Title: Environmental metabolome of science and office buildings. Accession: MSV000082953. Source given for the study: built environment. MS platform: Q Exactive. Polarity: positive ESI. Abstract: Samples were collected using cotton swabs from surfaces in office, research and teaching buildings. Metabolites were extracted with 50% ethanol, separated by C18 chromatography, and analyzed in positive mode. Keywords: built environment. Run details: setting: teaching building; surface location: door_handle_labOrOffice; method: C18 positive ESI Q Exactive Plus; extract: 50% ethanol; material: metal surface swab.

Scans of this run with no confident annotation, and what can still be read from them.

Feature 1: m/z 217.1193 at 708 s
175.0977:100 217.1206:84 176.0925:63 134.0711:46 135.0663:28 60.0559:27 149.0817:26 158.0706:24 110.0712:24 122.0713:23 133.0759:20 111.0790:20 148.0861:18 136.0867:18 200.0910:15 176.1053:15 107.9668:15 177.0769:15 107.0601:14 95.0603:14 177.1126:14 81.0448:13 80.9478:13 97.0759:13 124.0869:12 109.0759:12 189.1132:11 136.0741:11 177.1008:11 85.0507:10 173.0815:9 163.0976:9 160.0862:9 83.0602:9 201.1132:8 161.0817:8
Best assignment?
Tentative composition C10H13N6+. Estimated probability 0.74.

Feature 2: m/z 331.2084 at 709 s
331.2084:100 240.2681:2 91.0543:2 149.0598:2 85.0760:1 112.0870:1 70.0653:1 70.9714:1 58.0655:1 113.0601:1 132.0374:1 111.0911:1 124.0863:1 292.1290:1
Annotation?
Tentative composition C13H27N6O4+. The call may need more than this one scan. Estimated probability 0.57.

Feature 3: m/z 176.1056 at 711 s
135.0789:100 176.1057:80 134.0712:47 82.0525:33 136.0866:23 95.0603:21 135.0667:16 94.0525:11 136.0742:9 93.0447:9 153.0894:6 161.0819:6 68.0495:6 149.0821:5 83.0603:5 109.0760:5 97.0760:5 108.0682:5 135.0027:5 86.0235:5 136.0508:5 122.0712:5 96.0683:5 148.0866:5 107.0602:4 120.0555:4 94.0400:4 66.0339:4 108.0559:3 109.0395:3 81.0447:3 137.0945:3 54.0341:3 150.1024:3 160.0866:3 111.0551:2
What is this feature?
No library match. No confident formula. Low-mass fragments fit 161.0819 C8H9N4+, 136.0866 C7H10N3+, 135.0667 C6H7N4+, 134.0712 C7H8N3+, 68.0495 C4H6N+.

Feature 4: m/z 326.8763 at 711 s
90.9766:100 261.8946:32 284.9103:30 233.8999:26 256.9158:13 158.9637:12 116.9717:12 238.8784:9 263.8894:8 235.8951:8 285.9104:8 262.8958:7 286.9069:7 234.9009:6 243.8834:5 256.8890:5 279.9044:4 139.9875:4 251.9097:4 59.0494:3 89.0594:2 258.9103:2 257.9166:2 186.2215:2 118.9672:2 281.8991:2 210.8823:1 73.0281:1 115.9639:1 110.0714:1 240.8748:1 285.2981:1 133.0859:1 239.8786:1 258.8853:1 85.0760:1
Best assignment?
Reads as inorganic or metal-containing ion. Estimated probability 0.80.

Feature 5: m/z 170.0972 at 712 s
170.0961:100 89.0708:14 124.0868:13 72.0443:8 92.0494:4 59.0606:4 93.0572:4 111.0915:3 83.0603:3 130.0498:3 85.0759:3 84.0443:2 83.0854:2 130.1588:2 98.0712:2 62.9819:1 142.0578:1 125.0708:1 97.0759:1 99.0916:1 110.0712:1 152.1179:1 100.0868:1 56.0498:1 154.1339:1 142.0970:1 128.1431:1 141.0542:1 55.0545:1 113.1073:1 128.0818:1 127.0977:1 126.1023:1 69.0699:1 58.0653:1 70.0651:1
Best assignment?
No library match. No confident formula. Precursor loses C6H6 to 92.0494. Low-mass fragments fit 92.0494 C6H6N+.

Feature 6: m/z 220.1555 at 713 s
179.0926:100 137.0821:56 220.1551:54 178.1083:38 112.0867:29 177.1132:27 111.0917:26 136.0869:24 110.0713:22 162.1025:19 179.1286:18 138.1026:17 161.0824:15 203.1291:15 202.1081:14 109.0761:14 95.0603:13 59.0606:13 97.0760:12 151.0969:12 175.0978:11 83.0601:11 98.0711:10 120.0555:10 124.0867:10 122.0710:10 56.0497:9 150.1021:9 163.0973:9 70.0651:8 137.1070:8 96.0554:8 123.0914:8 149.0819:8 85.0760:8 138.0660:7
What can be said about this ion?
Tentative composition C11H18N5+. Estimated probability 0.52.

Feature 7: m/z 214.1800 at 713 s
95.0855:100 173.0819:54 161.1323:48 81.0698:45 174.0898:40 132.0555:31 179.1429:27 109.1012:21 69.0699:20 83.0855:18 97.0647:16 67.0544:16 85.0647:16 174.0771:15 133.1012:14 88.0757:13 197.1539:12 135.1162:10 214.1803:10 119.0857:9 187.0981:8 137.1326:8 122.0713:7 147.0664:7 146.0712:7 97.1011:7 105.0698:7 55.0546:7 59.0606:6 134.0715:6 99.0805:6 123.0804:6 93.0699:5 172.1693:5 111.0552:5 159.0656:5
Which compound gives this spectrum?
C12H24NO2+; most likely C12H20O2 as [M+NH4]+. No structure assigned. Estimated probability 0.76.

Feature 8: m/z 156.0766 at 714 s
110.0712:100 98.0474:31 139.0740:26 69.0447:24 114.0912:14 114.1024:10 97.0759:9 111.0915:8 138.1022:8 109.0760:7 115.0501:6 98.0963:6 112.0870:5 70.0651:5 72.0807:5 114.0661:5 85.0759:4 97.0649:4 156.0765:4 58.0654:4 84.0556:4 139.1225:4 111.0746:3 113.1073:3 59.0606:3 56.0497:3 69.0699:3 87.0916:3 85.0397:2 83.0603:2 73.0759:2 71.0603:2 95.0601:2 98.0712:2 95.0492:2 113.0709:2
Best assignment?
[M+H]+ of C6H9N3O2, probably histidine, NC(Cc1c[nH]cn1)C(=O)O. Estimated probability 0.77.
Candidates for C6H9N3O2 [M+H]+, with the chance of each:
  histidine, NC(Cc1c[nH]cn1)C(=O)O, p=0.77
  none of these, p=0.23
